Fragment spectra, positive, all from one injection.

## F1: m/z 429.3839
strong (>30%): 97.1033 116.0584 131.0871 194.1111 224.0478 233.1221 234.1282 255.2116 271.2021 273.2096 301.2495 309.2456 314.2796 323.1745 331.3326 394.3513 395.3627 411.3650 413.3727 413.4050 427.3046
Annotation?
Ion formula probably C28H49N2O+. Another ion of the same compound would help confirm this. RT 515 s.

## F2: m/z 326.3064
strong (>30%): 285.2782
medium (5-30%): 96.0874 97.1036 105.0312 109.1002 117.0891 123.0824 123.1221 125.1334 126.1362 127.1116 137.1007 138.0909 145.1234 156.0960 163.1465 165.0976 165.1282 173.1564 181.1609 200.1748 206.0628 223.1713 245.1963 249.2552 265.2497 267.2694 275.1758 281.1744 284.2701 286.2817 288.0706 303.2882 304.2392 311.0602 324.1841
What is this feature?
Ion formula probably C20H40NO2+. RT 236 s.
Annotated peaks: 109.1002 C8H13+ | 117.0891 C6H13O2+ | 125.1334 C9H17+ | 127.1116 C8H15O+ | 138.0909 C8H12NO+ | 163.1465 C12H19+ | 165.1282 C11H17O+ | 249.2552 C18H33+ (C2H7NO2 lost) | 265.2497 C18H33O+ (C2H7NO lost) | 267.2694 C18H35O+ (C2H5NO lost) | 285.2782 C18H37O2+ (C2H3N lost)

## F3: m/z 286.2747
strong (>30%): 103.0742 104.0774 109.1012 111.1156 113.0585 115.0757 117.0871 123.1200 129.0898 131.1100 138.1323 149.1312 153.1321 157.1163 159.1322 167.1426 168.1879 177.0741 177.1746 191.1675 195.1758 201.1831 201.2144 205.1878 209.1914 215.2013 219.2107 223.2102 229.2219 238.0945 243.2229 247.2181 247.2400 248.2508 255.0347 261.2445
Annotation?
Ion formula probably C17H36NO2+. RT 131 s.

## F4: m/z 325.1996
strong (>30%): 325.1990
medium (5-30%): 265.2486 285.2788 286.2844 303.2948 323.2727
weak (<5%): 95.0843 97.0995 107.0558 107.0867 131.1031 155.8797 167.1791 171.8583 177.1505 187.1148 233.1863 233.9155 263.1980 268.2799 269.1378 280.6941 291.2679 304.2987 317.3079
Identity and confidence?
Composition C16H30NaO5+; not identified further. Another ion of the same compound would help confirm this. RT 405 s.

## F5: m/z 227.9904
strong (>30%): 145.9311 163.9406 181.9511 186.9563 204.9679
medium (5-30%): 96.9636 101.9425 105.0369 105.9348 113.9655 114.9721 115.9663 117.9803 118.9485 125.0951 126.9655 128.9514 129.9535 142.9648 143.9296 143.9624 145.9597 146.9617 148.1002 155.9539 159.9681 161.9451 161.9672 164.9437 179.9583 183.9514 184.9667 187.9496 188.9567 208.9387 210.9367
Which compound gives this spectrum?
Reads as inorganic or metal-containing ion. This scan alone may not settle the call. RT 599 s.

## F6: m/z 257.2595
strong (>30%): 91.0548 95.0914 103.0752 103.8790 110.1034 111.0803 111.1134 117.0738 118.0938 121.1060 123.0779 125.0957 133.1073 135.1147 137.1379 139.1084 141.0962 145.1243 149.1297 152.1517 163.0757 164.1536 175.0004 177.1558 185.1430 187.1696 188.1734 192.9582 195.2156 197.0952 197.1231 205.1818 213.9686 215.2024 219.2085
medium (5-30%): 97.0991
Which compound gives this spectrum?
Ion formula probably C15H33N2O+. This scan alone may not settle the call. Some main peaks are unassigned, so the spectrum may be mixed. RT 278 s.

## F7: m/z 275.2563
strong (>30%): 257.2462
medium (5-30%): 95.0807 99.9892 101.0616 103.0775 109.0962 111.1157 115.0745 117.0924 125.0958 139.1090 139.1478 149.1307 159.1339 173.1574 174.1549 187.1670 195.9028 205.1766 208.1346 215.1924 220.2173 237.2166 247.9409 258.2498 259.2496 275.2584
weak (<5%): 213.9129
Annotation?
Ion formula probably C16H35O3+. Another ion of the same compound would help confirm this. RT 76 s.
Annotated peaks: 111.1157 C8H15+ | 115.0745 C6H11O2+ | 125.0958 C8H13O+ | 139.1478 C10H19+ | 149.1307 C11H17+ | 187.1670 C11H23O2+ (C5H12O lost) | 205.1766 C11H25O3+ (C5H10 lost) | 257.2462 C16H33O2+ (H2O lost) | 275.2584 precursor

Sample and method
Source: Homo sapiens
Acquired on: maXis
This injection: material: skin swab
Project: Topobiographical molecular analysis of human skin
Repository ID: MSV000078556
